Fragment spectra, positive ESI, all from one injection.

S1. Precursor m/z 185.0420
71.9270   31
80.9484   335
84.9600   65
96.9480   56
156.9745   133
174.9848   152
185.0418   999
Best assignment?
Best ion formula, uncertain: C6H10NaO5+. Another ion of the same compound would help confirm this. It comes off at 0.8 min.

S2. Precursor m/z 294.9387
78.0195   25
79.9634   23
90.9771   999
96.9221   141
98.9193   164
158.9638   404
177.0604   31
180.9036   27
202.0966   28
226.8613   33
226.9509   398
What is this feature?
Likely inorganic or metal-containing ion. Confidence 0.80. It comes off at 0.8 min.

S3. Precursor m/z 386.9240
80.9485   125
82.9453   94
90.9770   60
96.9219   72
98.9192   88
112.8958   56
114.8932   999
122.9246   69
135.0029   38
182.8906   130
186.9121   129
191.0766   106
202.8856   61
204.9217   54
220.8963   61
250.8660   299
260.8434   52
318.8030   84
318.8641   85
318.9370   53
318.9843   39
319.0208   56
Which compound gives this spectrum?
Likely inorganic or metal-containing ion. Confidence 0.80. It comes off at 0.8 min.

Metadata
Organism: Homo sapiens
Study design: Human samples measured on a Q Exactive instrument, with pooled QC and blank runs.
Method: Q Exactive
Data set: data grenoble-08-06-2020-blabla
Tags: chu
Accession: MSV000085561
